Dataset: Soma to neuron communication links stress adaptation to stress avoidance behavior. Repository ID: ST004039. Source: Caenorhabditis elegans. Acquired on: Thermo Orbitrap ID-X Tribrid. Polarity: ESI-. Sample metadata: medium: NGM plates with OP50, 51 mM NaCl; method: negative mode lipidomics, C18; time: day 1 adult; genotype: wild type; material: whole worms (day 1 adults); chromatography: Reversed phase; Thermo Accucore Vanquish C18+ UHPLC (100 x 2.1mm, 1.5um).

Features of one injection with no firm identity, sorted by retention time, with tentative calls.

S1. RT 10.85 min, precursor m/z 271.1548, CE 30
54.9509;583
59.0138;999 "C2H3O2-"
87.0086;872 "C3H3O3-"
Identity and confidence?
Best ion formula, uncertain: C14H23O5-. Estimated probability 0.90. The spectrum may be mixed.

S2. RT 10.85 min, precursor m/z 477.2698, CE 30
51.9455;159
57.0345;223 "C3H5O-"
59.0139;999 "C2H3O2-"
73.0291;171 "C3H5O2-"
97.0660;239 "C6H9O-"
99.0456;190 "C5H7O2-"
113.0601;171 "C6H9O2-"
353.7322;147
389.7836;237
Best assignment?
Best ion formula, uncertain: C23H41O10-. Another ion of the same compound would help confirm this. Estimated probability 0.71. The spectrum may be mixed.

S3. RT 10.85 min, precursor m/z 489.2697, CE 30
57.0348;220 "C3H5O-"
59.0138;999 "C2H3O2-"
60.9168;232
87.0094;297 "C3H3O3-"
113.0601;255 "C6H9O2-"
164.9824;272
297.9773;218
424.1844;218
Identity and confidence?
Best ion formula, uncertain: C24H41O10-. Another ion of the same compound would help confirm this. Estimated probability 0.85. The spectrum may be mixed.

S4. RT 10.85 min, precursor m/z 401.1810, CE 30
52.0202;144
59.0138;999 "C2H3O2-"
88.7797;144
95.2217;138
97.0662;195 "C6H9O-"
Which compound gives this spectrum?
Best ion formula, uncertain: C19H29O9-. Estimated probability 0.90. The spectrum may be mixed.

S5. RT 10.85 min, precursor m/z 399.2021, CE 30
59.0139;999 "C2H3O2-"
127.0406;292 "C6H7O3-"
204.0162;246
275.1380;268
What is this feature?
Best ion formula, uncertain: C20H31O8-. Estimated probability 0.65. The spectrum may be mixed.

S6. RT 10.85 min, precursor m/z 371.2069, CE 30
59.0139;999 "C2H3O2-"
61.5897;301
61.6726;244
80.3493;302
87.0086;382 "C3H3O3-"
113.0599;284 "C6H9O2-"
191.5297;251
What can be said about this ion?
The ion is C19H31O7-. A better scan would help confirm this. Estimated probability 0.90. The spectrum may be mixed.

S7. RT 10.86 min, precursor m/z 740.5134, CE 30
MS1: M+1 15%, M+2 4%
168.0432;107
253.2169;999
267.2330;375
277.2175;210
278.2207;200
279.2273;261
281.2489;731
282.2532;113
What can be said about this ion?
Tentatively the lipid PE 36:4 (C41H74NO8P, [M-H]-). What was isolated is the M+2 isotope of that ion. Estimated probability 0.58.

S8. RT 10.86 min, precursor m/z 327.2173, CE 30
59.0136;999 "C2H3O2-"
97.0653;443 "C6H9O-"
309.2462;581
Best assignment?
Best ion formula, uncertain: C18H31O5-. Estimated probability 0.87. The spectrum may be mixed.
